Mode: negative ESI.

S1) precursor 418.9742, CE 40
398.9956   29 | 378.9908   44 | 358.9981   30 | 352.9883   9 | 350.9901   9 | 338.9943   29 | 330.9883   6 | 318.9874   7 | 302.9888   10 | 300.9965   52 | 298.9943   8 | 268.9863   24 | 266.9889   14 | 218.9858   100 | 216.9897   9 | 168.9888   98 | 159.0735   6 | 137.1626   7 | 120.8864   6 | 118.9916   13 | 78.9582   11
Candidate ion formulas, none certain: C8H12N4O10PS2-, score 0.10. The spectrum may be mixed. Retention time: 7.0 min.

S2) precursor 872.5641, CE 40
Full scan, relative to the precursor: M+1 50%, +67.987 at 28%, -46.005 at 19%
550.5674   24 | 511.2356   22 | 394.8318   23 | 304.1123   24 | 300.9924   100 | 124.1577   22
Ion formula probably C46H83NO12P-. This scan alone may not settle the call. Retention time: 7.0 min.

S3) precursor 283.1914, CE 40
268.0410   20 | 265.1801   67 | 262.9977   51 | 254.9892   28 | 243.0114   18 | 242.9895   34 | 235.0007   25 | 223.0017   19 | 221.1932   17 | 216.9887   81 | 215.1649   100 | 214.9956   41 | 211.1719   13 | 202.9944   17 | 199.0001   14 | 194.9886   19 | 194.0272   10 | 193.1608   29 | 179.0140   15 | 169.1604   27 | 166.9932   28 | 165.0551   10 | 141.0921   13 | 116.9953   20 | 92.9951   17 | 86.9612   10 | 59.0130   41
Losses from the precursor: H2O to 265.1801. The spectrum may be mixed. Retention time: 7.1 min.

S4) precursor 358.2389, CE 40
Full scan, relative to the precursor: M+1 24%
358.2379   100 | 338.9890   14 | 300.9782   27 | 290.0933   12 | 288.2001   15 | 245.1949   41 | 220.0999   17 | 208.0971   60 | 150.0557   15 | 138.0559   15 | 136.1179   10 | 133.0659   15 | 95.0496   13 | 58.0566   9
Ion formula probably C22H32NO3-. Retention time: 7.2 min.

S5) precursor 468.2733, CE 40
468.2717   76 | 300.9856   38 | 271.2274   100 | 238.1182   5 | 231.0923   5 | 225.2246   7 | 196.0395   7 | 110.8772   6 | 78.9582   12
Composition C21H43NO8P-; not identified further. The spectrum may be mixed. Retention time: 7.5 min.

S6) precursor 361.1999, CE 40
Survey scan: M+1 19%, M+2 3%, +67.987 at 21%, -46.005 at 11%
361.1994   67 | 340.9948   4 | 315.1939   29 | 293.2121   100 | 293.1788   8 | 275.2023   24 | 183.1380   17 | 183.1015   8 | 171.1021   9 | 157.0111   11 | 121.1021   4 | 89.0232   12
Composition C19H30NaO5-; not identified further. Another ion of the same compound would help confirm this. Retention time: 7.5 min.

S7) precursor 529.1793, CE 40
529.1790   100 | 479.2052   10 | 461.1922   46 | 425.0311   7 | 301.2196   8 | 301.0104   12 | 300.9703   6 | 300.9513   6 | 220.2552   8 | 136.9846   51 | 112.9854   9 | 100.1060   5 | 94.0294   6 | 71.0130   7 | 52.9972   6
Unknown. The spectrum may be mixed. Retention time: 7.5 min.

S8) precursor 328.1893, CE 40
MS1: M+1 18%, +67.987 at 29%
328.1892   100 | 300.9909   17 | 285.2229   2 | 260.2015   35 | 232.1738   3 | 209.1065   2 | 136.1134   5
Ion formula probably C18H27NNaO3-. Another ion of the same compound would help confirm this. Retention time: 7.6 min.

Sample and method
Source: Triticum aestivum
Acquired on: Thermo Q Exactive HF-X Orbitrap
Sample metadata: strain: Zhoumai 22; material: grain; method: negative polarity, C18; extract: 80% methanol; cultivar: ZM22; chromatography: Reversed phase; Thermo Hypersil GOLD C18 (100 x 2.1mm, 1.9um)
Dataset: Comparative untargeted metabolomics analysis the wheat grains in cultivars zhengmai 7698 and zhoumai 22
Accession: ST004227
